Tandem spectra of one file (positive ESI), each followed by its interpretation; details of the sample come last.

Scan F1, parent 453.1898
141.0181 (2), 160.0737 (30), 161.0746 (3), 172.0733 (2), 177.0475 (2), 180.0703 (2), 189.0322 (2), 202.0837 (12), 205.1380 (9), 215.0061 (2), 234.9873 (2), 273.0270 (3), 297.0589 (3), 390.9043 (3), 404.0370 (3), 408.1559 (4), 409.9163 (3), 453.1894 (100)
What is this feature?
Likely formula C21H28N2O9 ([M+H]+, ion C21H29N2O9+). This scan alone may not settle the call. It comes off at 1.3 min.
Structure candidates for C21H28N2O9 [M+H]+, most likely first: CN(C)CCc1c[nH]c2ccc(OC3OC(COC(=O)CC(=O)O)C(O)C(O)C3O)cc12 (in silico): 10% | CN(C)CCc1c[nH]c2cccc(OC3OC(COC(=O)CC(=O)O)C(O)C(O)C3O)c12 (in silico): 5% | none of these: 85%
Peak assignments: m/z 141.0181 C6H5O4+ | m/z 160.0737 C10H10NO+ | m/z 202.0837 C12H12NO2+ | m/z 297.0589 C13H13O8+ | m/z 453.1894 C21H29N2O9+ (precursor)

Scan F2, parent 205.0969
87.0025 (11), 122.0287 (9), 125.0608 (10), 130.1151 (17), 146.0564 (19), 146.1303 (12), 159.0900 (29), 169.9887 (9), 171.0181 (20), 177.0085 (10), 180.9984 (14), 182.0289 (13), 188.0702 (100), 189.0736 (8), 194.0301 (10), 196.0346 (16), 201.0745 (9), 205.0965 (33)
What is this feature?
Likely formula C11H12N2O2 ([M+H]+, ion C11H13N2O2+). It comes off at 1.3 min.

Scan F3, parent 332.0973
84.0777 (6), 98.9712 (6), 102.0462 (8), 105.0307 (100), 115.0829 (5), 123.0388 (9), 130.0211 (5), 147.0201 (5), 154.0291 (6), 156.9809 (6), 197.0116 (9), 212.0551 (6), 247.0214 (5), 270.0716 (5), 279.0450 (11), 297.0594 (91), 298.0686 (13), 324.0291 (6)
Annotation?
Ion formula C13H18NO9+; adduct and structure open. This scan alone may not settle the call. Some main peaks are unassigned, so the spectrum may be mixed. It comes off at 1.4 min.

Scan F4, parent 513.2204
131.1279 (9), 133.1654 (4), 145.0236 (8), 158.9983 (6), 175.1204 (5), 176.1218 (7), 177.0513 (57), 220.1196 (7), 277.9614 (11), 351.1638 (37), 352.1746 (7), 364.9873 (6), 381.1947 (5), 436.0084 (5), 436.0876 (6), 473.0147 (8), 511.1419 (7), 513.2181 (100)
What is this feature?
Losses from the precursor: C6H10O5 to 351.1638. Low-mass fragments fit 131.1279 C5H15N4+. It comes off at 1.2 min.

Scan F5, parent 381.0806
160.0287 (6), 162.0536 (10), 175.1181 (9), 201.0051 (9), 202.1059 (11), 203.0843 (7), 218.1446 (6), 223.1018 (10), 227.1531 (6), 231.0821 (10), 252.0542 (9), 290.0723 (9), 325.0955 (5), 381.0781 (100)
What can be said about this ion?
Best ion formula, uncertain: C12H22KO11+. This ion alone may not settle the call. It comes off at 0.3 min.

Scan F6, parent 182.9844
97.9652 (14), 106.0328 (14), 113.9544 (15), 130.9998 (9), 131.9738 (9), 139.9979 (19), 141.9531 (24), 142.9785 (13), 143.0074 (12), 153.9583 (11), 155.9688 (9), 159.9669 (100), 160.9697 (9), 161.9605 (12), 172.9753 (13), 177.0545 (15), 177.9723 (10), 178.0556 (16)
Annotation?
Reads as inorganic or metal-containing ion. This scan alone may not settle the call. It comes off at 1.9 min.

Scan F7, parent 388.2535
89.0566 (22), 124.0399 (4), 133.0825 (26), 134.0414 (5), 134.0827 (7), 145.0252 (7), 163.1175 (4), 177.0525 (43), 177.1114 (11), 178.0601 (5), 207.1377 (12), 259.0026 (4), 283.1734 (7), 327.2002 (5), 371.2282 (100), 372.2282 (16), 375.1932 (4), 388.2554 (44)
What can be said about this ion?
Likely Octaethylene glycol, OCCOCCOCCOCCOCCOCCOCCOCCO (C16H34O9, [M+NH4]+). Class: Organooxygen compounds. This scan alone may not settle the call. It comes off at 1.8 min.
Structure candidates for C16H34O9 [M+NH4]+, most likely first: Octaethylene glycol, OCCOCCOCCOCCOCCOCCOCCOCCO: 85% | none of these: 15%
Peak assignments: m/z 177.0525 C10H9O3+ | m/z 177.1114 C8H17O4+ | m/z 207.1377 C13H19O2+ | m/z 283.1734 C12H27O7+ | m/z 327.2002 C14H31O8+ | m/z 371.2282 C16H35O9+ | m/z 388.2554 C16H38NO9+ (precursor)

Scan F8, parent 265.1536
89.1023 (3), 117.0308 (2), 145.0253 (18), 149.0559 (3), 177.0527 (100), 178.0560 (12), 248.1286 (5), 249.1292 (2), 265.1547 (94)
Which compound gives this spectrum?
Likely Feruloylputrescine, COc1cc(C=CC(=O)NCCCCN)ccc1O (C14H20N2O3, [M+H]+). This scan alone may not settle the call. It comes off at 1.5 min.
Structure candidates for C14H20N2O3 [M+H]+, most likely first: Feruloylputrescine, COc1cc(C=CC(=O)NCCCCN)ccc1O: 72% | COc1ccc(C=CC(=O)NCCCCN)cc1O: 6% | none of these: 22%
Peak assignments: m/z 177.0527 C10H9O3+ feruloyl acylium | m/z 248.1286 C14H18NO3+ | m/z 265.1547 C14H21N2O3+ (precursor)

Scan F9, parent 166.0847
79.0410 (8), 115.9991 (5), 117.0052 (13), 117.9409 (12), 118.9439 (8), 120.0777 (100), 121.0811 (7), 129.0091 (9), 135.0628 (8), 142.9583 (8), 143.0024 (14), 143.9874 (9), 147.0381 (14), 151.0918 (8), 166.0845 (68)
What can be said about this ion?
Best ion formula, uncertain: C9H12NO2+. This scan alone may not settle the call. It comes off at 0.8 min.

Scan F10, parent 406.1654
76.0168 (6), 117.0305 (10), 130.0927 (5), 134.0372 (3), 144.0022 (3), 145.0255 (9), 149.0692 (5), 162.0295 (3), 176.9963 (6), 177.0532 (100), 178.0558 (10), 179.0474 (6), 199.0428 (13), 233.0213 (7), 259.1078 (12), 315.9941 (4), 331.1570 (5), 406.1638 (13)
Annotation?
Best ion formula, uncertain: C24H24NO5+. This scan alone may not settle the call. It comes off at 1.7 min.
Peak assignments: m/z 177.0532 C10H9O3+ | m/z 179.0474 C13H7O+ | m/z 406.1638 C24H24NO5+ (precursor)

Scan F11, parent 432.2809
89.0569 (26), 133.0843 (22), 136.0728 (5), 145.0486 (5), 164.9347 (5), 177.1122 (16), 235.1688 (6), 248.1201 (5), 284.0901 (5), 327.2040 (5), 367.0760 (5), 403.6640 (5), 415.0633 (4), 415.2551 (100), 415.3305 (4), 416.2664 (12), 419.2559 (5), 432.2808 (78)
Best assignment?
Likely Nonaethylene glycol, OCCOCCOCCOCCOCCOCCOCCOCCOCCO (C18H38O10, [M+NH4]+). This scan alone may not settle the call. It comes off at 2.0 min.
Structure candidates for C18H38O10 [M+NH4]+, most likely first: Nonaethylene glycol, OCCOCCOCCOCCOCCOCCOCCOCCOCCO: 81% | none of these: 19%
Peak assignments: m/z 145.0486 C6H9O4+ | m/z 177.1122 C8H17O4+ | m/z 235.1688 C15H23O2+ | m/z 415.2551 C18H39O10+ | m/z 432.2808 C18H42NO10+ (precursor)

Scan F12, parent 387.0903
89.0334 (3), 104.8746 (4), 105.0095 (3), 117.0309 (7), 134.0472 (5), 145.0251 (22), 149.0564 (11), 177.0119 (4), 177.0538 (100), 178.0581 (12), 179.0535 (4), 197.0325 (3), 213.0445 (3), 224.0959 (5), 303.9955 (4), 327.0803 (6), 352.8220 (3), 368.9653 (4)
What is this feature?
Likely formula C16H18O11 ([M+H]+, ion C16H19O11+). This scan alone may not settle the call. It comes off at 1.6 min.
Structure candidates for C16H18O11 [M+H]+, most likely first: O-Feruloylgalactaric acid, COc1cc(C=CC(=O)OC(C(=O)O)C(O)C(O)C(O)C(=O)O)ccc1O: 26% | none of these: 74%
Peak assignments: m/z 177.0538 C10H9O3+

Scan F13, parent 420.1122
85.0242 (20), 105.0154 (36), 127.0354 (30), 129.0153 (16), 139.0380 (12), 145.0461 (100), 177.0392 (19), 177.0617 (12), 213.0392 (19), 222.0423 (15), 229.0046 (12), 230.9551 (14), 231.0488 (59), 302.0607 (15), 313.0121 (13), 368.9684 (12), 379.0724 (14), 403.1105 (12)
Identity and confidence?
Best ion formula, uncertain: C16H22NO12+. This scan alone may not settle the call. Some main peaks are unassigned, so the spectrum may be mixed. It comes off at 1.5 min.

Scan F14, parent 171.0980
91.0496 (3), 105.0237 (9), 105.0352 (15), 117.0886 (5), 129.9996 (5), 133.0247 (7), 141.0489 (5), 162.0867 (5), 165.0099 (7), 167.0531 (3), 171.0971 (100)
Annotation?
Best ion formula, uncertain: C7H16NaO3+. This ion alone may not settle the call. It comes off at 1.6 min.

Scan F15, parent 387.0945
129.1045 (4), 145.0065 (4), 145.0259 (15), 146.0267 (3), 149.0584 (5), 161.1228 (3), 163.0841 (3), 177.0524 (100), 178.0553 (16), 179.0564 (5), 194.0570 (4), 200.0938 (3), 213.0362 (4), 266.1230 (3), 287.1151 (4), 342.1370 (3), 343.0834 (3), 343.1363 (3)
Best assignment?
Likely formula C16H18O11 ([M+H]+, ion C16H19O11+). This scan alone may not settle the call. It comes off at 1.5 min.
Structure candidates for C16H18O11 [M+H]+, most likely first: O-Feruloylgalactaric acid, COc1cc(C=CC(=O)OC(C(=O)O)C(O)C(O)C(O)C(=O)O)ccc1O: 26% | none of these: 74%
Peak assignments: m/z 149.0584 C9H9O2+ | m/z 177.0524 C10H9O3+

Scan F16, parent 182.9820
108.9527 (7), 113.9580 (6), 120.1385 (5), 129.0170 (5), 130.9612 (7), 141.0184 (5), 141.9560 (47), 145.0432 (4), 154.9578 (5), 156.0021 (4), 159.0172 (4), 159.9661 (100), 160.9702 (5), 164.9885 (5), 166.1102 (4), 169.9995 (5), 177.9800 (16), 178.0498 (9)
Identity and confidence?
Reads as inorganic or metal-containing ion. It comes off at 0.4 min.

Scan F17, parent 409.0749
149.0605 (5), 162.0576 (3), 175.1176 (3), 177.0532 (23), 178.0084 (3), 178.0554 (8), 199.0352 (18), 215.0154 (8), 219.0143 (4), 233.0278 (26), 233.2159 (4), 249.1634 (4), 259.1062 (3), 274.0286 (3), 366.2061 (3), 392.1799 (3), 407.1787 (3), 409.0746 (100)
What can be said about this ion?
Likely O-Feruloylgalactaric acid, COc1cc(C=CC(=O)OC(C(=O)O)C(O)C(O)C(O)C(=O)O)ccc1O (C16H18O11, [M+Na]+). This scan alone may not settle the call. It comes off at 1.5 min.
Structure candidates for C16H18O11 [M+Na]+, most likely first: O-Feruloylgalactaric acid, COc1cc(C=CC(=O)OC(C(=O)O)C(O)C(O)C(O)C(=O)O)ccc1O: 80% | none of these: 20%
Peak assignments: m/z 149.0605 C9H9O2+ | m/z 199.0352 C10H8NaO3+ | m/z 215.0154 C6H8NaO7+ | m/z 219.0143 C7H7O8+ | m/z 409.0746 C16H18NaO11+ (precursor)

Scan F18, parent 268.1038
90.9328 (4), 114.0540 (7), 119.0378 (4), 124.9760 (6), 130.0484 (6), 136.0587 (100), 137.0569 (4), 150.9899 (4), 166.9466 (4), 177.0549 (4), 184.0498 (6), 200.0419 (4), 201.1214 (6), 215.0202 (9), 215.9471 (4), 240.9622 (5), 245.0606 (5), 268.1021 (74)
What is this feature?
Best ion formula, uncertain: C10H14N5O4+. Class: Purine nucleosides. It comes off at 0.5 min.
Structure candidates for C10H13N5O4 [M+H]+, most likely first: Adenosine, Nc1ncnc2c1ncn2C1OC(CO)C(O)C1O: 22% | none of these: 78%
Peak assignments: m/z 114.0540 C5H8NO2+ | m/z 130.0484 C5H8NO3+ | m/z 200.0419 C5H6N5O4+ | m/z 268.1021 C10H14N5O4+ (precursor)

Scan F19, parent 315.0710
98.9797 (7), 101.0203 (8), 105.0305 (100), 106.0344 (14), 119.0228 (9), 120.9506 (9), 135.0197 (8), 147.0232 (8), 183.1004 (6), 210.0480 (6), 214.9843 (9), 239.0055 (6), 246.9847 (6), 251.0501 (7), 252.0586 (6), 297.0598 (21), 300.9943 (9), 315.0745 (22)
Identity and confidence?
Ion formula C13H15O9+; adduct and structure open. This scan alone may not settle the call. Some main peaks are unassigned, so the spectrum may be mixed. It comes off at 1.1 min.

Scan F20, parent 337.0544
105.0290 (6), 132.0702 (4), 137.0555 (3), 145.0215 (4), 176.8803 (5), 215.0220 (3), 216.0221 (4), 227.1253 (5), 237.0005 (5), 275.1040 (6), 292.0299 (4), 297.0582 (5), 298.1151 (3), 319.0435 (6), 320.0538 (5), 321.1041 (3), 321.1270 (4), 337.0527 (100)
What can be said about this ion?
Ion formula C13H14NaO9+; adduct and structure open. This ion alone may not settle the call. It comes off at 1.2 min.

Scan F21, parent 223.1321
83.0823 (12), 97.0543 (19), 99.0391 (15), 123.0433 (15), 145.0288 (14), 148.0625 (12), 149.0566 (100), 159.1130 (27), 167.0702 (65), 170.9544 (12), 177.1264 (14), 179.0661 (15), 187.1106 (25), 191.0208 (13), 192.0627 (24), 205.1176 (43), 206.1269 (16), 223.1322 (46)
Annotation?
Best ion formula, uncertain: C13H19O3+. Some main peaks are unassigned, so the spectrum may be mixed. It comes off at 1.8 min.

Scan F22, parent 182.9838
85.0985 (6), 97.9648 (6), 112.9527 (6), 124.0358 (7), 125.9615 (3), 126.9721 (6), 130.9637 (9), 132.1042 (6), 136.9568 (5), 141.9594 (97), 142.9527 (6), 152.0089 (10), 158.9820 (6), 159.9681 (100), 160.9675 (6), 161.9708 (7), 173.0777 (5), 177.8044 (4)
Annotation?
Reads as inorganic or metal-containing ion. It comes off at 0.9 min.

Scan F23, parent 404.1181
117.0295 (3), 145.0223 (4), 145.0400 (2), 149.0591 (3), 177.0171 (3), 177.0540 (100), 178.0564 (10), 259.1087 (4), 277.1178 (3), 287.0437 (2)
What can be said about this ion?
Likely O-Feruloylgalactaric acid, COc1cc(C=CC(=O)OC(C(=O)O)C(O)C(O)C(O)C(=O)O)ccc1O (C16H18O11, [M+NH4]+). It comes off at 1.7 min.
Structure candidates for C16H18O11 [M+NH4]+, most likely first: O-Feruloylgalactaric acid, COc1cc(C=CC(=O)OC(C(=O)O)C(O)C(O)C(O)C(=O)O)ccc1O: 79% | none of these: 21%
Peak assignments: m/z 177.0540 C10H9O3+ feruloyl acylium

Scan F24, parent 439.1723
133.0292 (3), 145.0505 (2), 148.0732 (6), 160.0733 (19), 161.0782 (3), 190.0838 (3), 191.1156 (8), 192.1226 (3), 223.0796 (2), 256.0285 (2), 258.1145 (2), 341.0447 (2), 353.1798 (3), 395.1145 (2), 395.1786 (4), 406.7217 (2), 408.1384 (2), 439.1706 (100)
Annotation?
Likely formula C20H26N2O9 ([M+H]+, ion C20H27N2O9+). This scan alone may not settle the call. It comes off at 1.2 min.
Structure candidates for C20H26N2O9 [M+H]+, most likely first: CNCCc1c[nH]c2ccc(OC3OC(COC(=O)CC(=O)O)C(O)C(O)C3O)cc12 (in silico): 16% | none of these: 84%
Peak assignments: m/z 133.0292 C8H5O2+ | m/z 145.0505 C6H9O4+ | m/z 190.0838 C11H12NO2+ | m/z 191.1156 C11H15N2O+ | m/z 192.1226 C8H18NO4+ | m/z 223.0796 C8H15O7+ | m/z 395.1786 C19H27N2O7+

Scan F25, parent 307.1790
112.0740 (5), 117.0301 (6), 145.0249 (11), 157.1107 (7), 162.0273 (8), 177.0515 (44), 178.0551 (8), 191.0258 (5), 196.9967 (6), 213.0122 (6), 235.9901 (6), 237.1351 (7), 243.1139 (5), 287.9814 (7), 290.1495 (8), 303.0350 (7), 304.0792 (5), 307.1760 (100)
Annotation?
Ion formula C15H23N4O3+; adduct and structure open. This scan alone may not settle the call. It comes off at 1.7 min.

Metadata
Source: Citrus sinensis
Acquired on: maXis 4G
Study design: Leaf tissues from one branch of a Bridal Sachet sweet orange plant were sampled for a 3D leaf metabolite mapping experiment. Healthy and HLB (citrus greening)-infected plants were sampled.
Run details: extract: ethanol (100%); material: leaf
Study: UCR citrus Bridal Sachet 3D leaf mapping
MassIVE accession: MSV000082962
